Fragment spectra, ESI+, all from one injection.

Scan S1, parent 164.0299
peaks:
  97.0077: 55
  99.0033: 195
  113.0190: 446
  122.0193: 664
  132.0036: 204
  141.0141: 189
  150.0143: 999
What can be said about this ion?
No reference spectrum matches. No formula scored well. Neutral losses: CH4O to 132.0036, C2H2O to 122.0193. It comes off at 40 s.

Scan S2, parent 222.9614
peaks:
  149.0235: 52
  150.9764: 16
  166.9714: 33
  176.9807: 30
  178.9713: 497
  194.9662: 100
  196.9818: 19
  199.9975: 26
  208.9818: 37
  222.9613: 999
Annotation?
Likely inorganic or metal-containing ion. (p = 0.80). It comes off at 40 s.

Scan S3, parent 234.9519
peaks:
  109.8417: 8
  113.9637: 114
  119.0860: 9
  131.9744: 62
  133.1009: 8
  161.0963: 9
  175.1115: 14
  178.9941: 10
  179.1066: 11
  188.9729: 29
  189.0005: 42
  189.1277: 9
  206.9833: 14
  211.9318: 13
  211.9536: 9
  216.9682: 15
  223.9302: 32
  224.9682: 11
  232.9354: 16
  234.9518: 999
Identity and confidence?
Likely inorganic or metal-containing ion. (p = 0.65). It comes off at 38 s.

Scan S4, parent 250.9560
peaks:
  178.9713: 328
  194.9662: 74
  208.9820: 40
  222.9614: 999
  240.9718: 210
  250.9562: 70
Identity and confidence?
Likely inorganic or metal-containing ion. (p = 0.80). It comes off at 44 s.

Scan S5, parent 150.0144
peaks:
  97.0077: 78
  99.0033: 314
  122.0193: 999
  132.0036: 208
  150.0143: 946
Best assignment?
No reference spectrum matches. No formula scored well. Neutral losses: H2O to 132.0036, CO to 122.0193. It comes off at 52 s.

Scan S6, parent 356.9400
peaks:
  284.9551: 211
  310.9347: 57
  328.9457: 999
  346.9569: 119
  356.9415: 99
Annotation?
Likely inorganic or metal-containing ion. (p = 0.80). It comes off at 52 s.

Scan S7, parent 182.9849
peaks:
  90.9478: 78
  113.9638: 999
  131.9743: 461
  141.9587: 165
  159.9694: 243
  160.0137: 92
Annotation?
Likely inorganic or metal-containing ion. (p = 0.80). It comes off at 44 s.

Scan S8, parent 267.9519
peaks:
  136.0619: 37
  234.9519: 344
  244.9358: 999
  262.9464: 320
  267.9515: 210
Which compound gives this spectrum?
Likely inorganic or metal-containing ion. (p = 0.80). It comes off at 39 s.

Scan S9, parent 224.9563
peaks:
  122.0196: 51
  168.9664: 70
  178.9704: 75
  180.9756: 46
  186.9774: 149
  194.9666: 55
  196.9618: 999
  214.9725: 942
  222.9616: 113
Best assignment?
Likely inorganic or metal-containing ion. (p = 0.80). It comes off at 71 s.

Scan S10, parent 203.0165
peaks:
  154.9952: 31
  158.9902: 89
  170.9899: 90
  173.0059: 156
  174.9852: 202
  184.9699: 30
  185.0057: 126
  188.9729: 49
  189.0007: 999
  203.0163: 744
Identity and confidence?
Likely calcium adduct ion: CaC5H11N2O2S+. (p = 0.80). It comes off at 41 s.

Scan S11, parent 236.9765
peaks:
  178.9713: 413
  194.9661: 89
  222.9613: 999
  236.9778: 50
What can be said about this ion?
Likely inorganic or metal-containing ion. (p = 0.80). It comes off at 45 s.

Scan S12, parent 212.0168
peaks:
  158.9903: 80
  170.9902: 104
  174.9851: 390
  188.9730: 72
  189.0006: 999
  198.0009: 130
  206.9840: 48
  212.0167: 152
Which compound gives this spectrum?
Likely calcium adduct ion: CaC6H10N3OS+. (p = 0.66). It comes off at 46 s.

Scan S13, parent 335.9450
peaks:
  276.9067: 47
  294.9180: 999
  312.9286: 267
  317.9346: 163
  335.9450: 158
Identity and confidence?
Likely inorganic or metal-containing ion. (p = 0.80). It comes off at 38 s.

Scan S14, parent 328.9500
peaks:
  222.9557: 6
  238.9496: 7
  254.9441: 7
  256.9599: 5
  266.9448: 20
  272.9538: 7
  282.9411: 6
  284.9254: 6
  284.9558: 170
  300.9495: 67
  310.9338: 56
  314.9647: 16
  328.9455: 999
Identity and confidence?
Likely inorganic or metal-containing ion. (p = 0.80). It comes off at 44 s.

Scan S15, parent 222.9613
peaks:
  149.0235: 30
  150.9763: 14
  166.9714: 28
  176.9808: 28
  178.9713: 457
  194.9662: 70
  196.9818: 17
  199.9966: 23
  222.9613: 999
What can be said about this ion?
Likely inorganic or metal-containing ion. (p = 0.80). It comes off at 62 s.

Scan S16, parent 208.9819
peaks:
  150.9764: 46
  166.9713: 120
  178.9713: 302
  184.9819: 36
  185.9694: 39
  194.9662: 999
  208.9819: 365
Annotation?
Likely inorganic or metal-containing ion. (p = 0.80). It comes off at 41 s.

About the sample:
Acquired on: Q-Exactive
Run type: blank
Study: Pseudonitzschia Metabolomes
Accession: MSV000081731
